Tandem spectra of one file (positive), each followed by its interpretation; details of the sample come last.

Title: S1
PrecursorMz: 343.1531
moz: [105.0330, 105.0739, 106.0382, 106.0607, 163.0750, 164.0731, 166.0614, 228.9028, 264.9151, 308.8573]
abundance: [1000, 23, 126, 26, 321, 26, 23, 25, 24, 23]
assignment: ["C7H5O+", null, null, null, "C10H11O2+", null, null, null, null, null]
Result: Ion C20H23O5+, likely [M+H]+ of C20H22O5; structure open. A better scan would help confirm this. (p = 0.88). RT = 13.9 min.
Ranked candidates for C20H22O5 [M+H]+: Di(propylene glycol) dibenzoate, CC(COCC(C)OC(=O)c1ccccc1)OC(=O)c1ccccc1, p=0.39 | 2-(2-benzoyloxypropoxy)propyl benzoate, CC(COC(=O)c1ccccc1)OCC(C)OC(=O)c1ccccc1, p=0.08 | none of these, p=0.53

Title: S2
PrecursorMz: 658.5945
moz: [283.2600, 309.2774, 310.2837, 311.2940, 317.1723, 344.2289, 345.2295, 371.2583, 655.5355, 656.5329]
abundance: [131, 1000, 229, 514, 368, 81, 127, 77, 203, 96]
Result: Ranked ion formulas (unconfirmed): C39H80NO6+, score 0.52. The first would be C39H76O6 as [M+NH4]+. Under C39H80NO6+: peaks explained: 311.2940 C20H39O2+, 309.2774 C20H37O2+. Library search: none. RT = 12.5 min

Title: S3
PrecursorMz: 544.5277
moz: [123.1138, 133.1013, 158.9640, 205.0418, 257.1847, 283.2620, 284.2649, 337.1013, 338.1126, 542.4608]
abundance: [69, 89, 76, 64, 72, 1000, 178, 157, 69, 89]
assignment: [null, "C10H13+", null, null, null, "C18H35O2+", null, null, null, null]
Result: Ion C33H70NO4+, likely [M+NH4]+ of C33H66O4; structure open. (p = 0.74). RT = 12.7 min

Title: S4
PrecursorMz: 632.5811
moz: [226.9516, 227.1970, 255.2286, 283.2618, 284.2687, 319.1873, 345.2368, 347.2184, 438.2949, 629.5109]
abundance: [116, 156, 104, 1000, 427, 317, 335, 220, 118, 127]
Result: Composition C37H78NO6+; not identified further. A better scan would help confirm this. RT = 12.6 min

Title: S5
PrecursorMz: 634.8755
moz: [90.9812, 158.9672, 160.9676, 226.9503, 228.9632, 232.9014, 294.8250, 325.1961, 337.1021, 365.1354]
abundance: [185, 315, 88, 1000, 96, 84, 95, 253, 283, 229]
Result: Likely inorganic or metal-containing ion. (p = 0.65). RT = 13.3 min

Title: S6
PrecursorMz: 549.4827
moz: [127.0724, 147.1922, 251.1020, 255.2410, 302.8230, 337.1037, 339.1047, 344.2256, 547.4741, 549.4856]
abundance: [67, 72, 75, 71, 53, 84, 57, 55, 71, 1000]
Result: Tentative composition C33H66NaO4+. Another ion of the same compound would help confirm this. RT = 12.9 min

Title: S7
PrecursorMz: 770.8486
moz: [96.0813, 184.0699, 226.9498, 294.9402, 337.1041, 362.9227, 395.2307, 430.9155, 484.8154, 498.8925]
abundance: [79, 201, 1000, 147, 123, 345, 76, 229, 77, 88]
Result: Likely salt cluster ion: C11H7O18F6Na10+. A better scan would help confirm this. (p = 0.88). RT = 13.3 min

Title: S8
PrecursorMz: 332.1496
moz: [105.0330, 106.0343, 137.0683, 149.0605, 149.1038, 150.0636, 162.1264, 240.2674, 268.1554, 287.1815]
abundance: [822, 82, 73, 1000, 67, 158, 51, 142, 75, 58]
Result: Tentative composition C18H22NO5+. A better scan would help confirm this. RT = 12.5 min

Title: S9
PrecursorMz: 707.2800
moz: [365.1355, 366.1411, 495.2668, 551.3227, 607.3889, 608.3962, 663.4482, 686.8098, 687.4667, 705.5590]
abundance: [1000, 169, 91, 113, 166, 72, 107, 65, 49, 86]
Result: Tentative composition C40H44NaO10+. (p = 0.57). RT = 12.7 min

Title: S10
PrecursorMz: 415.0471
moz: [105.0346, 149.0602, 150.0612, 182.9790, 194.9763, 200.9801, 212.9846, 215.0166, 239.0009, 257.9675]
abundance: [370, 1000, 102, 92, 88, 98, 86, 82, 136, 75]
assignment: [null, "C9H9O2+", null, "C3H4ClN2O5+", "C8H4ClN2S+", "C5H2ClN4O3+", null, null, null, null]
Result: [M+H]+ of C15H15ClN4O6S, probably CCOC(=O)c1ccccc1S(=O)(=O)NC(=O)Nc1nc(Cl)cc(OC)n1. (p = 0.83). RT = 13.5 min.
Ranked candidates for C15H15ClN4O6S [M+H]+: CCOC(=O)c1ccccc1S(=O)(=O)NC(=O)Nc1nc(Cl)cc(OC)n1, p=0.83 | none of these, p=0.17

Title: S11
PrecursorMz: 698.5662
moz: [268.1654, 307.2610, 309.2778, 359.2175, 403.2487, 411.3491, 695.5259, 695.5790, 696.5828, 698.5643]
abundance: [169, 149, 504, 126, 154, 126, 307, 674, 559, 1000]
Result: No formula scored well. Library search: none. RT = 12.4 min

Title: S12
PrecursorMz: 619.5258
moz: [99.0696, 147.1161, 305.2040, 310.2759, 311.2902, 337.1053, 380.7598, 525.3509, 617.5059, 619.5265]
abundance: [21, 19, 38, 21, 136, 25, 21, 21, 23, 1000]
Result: Tentative composition C39H71O5+. A better scan would help confirm this. RT = 12.8 min

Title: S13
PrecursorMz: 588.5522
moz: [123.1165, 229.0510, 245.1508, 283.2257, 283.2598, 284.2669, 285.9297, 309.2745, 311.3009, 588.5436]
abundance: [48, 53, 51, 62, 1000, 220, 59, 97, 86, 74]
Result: Tentative composition C35H74NO5+. A better scan would help confirm this. Much of the strong signal is not assigned to this ion. RT = 13.0 min

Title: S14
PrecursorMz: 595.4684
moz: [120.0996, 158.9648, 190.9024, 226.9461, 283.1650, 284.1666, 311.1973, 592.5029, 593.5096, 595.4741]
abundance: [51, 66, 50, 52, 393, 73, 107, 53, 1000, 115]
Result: Tentative composition C39H63O4+. A better scan would help confirm this. Much of the strong signal is not assigned to this ion. RT = 12.8 min

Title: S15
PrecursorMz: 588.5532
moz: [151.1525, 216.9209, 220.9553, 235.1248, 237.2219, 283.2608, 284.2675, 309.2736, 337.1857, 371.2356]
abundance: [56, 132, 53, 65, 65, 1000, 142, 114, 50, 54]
assignment: [null, null, null, null, null, "C18H35O2+", null, null, null, null]
Result: Ion C35H74NO5+, likely [M+NH4]+ of C35H70O5; structure open. A better scan would help confirm this. (p = 0.83). RT = 13.1 min.
Ranked candidates for C35H70O5 [M+NH4]+: 2-[2-(2-tridecoxyethoxy)ethoxy]ethyl hexadecanoate, CCCCCCCCCCCCCCCC(=O)OCCOCCOCCOCCCCCCCCCCCCC, p=0.42 | none of these, p=0.58

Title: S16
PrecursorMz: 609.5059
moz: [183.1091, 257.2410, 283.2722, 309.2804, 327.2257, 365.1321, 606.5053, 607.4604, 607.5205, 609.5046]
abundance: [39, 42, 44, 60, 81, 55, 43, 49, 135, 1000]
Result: Tentative composition C37H69O6+. A better scan would help confirm this. RT = 12.6 min

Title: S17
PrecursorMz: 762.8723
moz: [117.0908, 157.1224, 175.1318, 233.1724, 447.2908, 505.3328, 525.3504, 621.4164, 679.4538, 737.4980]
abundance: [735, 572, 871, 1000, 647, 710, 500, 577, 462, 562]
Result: Fragments with one fitting formula: 157.1224 C9H17O2+, 117.0908 C6H13O2+. No formula scored well. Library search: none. RT = 12.7 min

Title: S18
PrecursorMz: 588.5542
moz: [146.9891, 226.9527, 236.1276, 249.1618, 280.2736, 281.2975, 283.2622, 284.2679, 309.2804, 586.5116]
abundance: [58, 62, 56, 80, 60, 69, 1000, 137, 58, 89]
assignment: [null, null, null, null, null, null, "C18H35O2+", null, null, null]
Result: Ion C35H74NO5+, likely [M+NH4]+ of C35H70O5; structure open. A better scan would help confirm this. (p = 0.83). RT = 13.0 min.
Ranked candidates for C35H70O5 [M+NH4]+: 2-[2-(2-tridecoxyethoxy)ethoxy]ethyl hexadecanoate, CCCCCCCCCCCCCCCC(=O)OCCOCCOCCOCCCCCCCCCCCCC, p=0.42 | none of these, p=0.58

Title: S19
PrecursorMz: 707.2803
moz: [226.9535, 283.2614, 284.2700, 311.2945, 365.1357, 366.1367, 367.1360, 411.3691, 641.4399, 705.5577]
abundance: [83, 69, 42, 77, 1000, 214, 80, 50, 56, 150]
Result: Tentative composition C40H44NaO10+. (p = 0.57). RT = 12.9 min

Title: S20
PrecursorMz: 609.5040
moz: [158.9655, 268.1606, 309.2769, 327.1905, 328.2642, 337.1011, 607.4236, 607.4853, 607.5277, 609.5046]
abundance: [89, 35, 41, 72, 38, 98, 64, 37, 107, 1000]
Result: Tentative composition C37H69O6+. A better scan would help confirm this. RT = 12.6 min

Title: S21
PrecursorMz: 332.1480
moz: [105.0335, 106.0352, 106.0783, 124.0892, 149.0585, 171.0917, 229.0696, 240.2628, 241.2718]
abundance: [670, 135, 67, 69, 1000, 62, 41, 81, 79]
assignment: ["C7H5O+ benzoyl", null, null, null, "C9H9O2+", null, null, null, null]
Result: [M+NH4]+ of C18H18O5, probably Diethylene glycol dibenzoate, O=C(OCCOCCOC(=O)c1ccccc1)c1ccccc1. A better scan would help confirm this. (p = 0.78). RT = 12.6 min.
Ranked candidates for C18H18O5 [M+NH4]+: Diethylene glycol dibenzoate, O=C(OCCOCCOC(=O)c1ccccc1)c1ccccc1, p=0.78 | none of these, p=0.22

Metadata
Sample origin: Homo sapiens
Instrument: maXis
Study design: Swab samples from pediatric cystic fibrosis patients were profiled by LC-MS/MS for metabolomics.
Method: maXis LC-MS/MS
Clinical group: pediatric cystic fibrosis
Title: Pediatric CF samples
